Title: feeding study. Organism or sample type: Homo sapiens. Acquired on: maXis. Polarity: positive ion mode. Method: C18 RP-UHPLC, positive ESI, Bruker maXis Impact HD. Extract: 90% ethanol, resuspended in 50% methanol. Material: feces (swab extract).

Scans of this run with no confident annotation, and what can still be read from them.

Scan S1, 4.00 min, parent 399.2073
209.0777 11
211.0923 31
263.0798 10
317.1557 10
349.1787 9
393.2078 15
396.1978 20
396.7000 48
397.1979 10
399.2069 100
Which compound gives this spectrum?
No confident match or formula.

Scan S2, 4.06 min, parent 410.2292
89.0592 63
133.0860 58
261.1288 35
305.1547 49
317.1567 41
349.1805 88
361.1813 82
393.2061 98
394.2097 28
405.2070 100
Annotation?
By mass alone: 89.0592 C4H9O2+. Possible markers: 89.0592 (polyethylene glycol unit).

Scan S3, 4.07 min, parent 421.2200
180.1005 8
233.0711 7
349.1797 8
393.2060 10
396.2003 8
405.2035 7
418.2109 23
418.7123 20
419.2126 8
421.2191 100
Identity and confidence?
Unassigned.

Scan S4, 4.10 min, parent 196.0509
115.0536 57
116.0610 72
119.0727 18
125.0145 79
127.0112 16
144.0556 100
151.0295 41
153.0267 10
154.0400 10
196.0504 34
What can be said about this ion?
Reads as calcium adduct ion (CaC7H12N2O2+).

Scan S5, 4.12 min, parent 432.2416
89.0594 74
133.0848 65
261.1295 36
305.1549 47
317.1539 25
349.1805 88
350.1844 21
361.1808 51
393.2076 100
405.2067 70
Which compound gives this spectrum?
By mass alone: 89.0594 C4H9O2+. Possible markers: 89.0594 (polyethylene glycol unit).

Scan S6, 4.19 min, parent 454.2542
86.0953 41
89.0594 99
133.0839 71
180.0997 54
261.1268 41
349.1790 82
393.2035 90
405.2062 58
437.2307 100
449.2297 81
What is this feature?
Precursor loses NH3 to 437.2307. By mass alone: 89.0594 C4H9O2+, 86.0953 C5H12N+. Possible markers: 89.0594 (polyethylene glycol unit), 86.0953 (leucine or isoleucine immonium). Candidate ion formulas, none certain: C22H36N3O7+ (score 0.49, explains 85%).

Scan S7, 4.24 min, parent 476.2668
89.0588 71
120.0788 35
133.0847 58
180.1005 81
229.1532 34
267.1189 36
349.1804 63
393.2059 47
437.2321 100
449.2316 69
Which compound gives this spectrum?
By mass alone: 89.0588 C4H9O2+. Possible markers: 89.0588 (polyethylene glycol unit).

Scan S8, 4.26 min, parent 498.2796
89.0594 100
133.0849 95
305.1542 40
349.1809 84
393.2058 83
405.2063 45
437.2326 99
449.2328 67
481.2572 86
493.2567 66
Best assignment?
By mass alone: 89.0594 C4H9O2+. Possible markers: 89.0594 (polyethylene glycol unit).

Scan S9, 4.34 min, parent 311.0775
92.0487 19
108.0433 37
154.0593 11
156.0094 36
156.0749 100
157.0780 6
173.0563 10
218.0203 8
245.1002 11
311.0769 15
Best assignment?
[M+H]+ of C12H14N4O4S, probably Sulfadimethoxine, COc1cc(NS(=O)(=O)c2ccc(N)cc2)nc(OC)n1. Some main peaks are unassigned, so the spectrum may be mixed.

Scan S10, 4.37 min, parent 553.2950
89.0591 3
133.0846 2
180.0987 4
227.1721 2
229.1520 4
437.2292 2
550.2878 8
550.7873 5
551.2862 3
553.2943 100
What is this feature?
By mass alone: 89.0591 C4H9O2+. Possible markers: 89.0591 (polyethylene glycol unit).

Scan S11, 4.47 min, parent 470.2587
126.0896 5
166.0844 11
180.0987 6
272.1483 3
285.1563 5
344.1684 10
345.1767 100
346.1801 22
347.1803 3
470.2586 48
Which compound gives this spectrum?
Candidate ion formulas, none certain: C24H40NO6S+ (score 0.09, explains 93%).

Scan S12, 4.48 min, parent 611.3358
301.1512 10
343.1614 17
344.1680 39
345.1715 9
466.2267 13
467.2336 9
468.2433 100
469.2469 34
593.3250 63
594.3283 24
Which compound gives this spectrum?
Ion C33H45N4O7+, likely [M+H]+ of C33H44N4O7; structure open. Likely class: Tetrapyrroles and derivatives. The selected precursor is its M+2 isotope peak.

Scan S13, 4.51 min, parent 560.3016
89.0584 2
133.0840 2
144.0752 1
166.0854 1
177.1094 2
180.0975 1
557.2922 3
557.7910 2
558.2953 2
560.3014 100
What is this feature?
By mass alone: 144.0752 C5H10N3O2+, 89.0584 C4H9O2+. Possible markers: 89.0584 (polyethylene glycol unit).

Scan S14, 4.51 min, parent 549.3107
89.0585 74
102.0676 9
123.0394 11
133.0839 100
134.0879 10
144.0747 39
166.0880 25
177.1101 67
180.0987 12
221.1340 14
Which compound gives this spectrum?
By mass alone: 89.0585 C4H9O2+. Possible markers: 89.0585 (polyethylene glycol unit).

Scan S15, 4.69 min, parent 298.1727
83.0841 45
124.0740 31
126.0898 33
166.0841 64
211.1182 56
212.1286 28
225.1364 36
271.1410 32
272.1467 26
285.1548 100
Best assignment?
By mass alone: 83.0841 C6H11+.

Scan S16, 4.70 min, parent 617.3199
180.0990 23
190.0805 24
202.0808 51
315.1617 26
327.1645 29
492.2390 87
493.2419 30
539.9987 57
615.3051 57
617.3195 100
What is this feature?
Best ion formula, uncertain: C33H44N4NaO6+. The selected precursor is its M+2 isotope peak.

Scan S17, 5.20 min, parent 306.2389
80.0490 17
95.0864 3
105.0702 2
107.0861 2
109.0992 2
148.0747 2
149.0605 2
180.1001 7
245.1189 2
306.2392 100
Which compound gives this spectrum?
By mass alone: 105.0702 C8H9+, 95.0864 C7H11+.

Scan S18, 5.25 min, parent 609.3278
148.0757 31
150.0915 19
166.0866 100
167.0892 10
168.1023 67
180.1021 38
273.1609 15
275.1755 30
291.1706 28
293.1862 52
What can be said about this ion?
Ion C33H45N4O7+, likely [M+H]+ of C33H44N4O7; structure open. Likely class: Tetrapyrroles and derivatives.
Ranked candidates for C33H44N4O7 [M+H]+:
  10% CCC1=C(C)C(Cc2[nH]c(Cc3[nH]c(CC4NC(=O)C(C)=C4CCO)c(C)c3CCC(=O)O)c(CCC(=O)O)c2C)NC1=O
  90% other
Peaks:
  148.0757 = C9H10NO+
  150.0915 = C9H12NO+
  166.0866 = C9H12NO2+
  168.1023 = C9H14NO2+
  180.1021 = C10H14NO2+
  275.1755 = C16H23N2O2+
  291.1706 = C16H23N2O3+
  293.1862 = C16H25N2O3+

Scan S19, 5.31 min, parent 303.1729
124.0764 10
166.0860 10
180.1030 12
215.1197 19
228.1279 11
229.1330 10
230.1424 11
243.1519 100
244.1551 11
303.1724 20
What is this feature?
Composition C17H23N2O3+; not identified further. A better scan would help confirm this.

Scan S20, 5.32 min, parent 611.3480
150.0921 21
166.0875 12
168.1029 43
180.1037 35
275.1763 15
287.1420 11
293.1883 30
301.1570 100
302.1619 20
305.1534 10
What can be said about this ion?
Ion C33H47N4O7+, likely [M+H]+ of C33H46N4O7; structure open. Likely class: Tetrapyrroles and derivatives. A better scan would help confirm this.
Peaks:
  150.0921 = C9H12NO+
  166.0875 = C9H12NO2+
  168.1029 = C9H14NO2+
  180.1037 = C10H14NO2+
  275.1763 = C16H23N2O2+
  305.1534 = C21H21O2+

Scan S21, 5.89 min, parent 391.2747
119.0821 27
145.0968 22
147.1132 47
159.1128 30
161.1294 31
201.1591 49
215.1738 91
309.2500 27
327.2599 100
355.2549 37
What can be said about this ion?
Precursor loses 2 H2O to 355.2549, CH2O2 + H2O to 327.2599. Candidate ion formulas, none certain: C18H39N4O3S+ (score 0.09, explains 87%).

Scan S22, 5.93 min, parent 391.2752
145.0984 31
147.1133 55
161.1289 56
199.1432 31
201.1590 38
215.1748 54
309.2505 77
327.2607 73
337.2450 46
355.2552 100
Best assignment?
Precursor loses 2 H2O to 355.2552, 3 H2O to 337.2450, CH2O2 + H2O to 327.2607.

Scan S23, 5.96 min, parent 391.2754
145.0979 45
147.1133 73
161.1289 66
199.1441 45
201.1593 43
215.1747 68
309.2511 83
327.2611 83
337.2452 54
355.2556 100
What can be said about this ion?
Precursor loses 2 H2O to 355.2556, 3 H2O to 337.2452, CH2O2 + H2O to 327.2611.

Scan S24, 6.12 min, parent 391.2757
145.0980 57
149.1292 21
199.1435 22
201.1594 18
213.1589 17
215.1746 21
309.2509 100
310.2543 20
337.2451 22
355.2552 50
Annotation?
Precursor loses 2 H2O to 355.2552, 3 H2O to 337.2451.

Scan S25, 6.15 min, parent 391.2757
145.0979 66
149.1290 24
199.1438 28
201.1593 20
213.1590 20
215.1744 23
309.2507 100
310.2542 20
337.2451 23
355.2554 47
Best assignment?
Precursor loses 2 H2O to 355.2554, 3 H2O to 337.2451.

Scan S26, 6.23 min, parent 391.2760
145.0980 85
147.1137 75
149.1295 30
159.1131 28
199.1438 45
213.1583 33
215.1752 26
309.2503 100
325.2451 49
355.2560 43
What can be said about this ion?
Precursor loses 2 H2O to 355.2560.

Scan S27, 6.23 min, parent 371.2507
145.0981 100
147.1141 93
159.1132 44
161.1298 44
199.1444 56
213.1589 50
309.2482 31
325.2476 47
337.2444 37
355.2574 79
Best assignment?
Precursor loses CH2O2 to 325.2476.

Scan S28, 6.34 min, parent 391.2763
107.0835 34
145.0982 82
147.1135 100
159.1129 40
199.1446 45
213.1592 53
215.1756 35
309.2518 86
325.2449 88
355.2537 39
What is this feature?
Precursor loses 2 H2O to 355.2537.

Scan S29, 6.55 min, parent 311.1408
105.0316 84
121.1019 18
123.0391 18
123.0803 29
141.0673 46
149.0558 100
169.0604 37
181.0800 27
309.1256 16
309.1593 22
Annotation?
By mass alone: 121.1019 C9H13+.

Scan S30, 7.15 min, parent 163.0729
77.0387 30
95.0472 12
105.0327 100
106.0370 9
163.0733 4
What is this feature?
No confident match or formula.
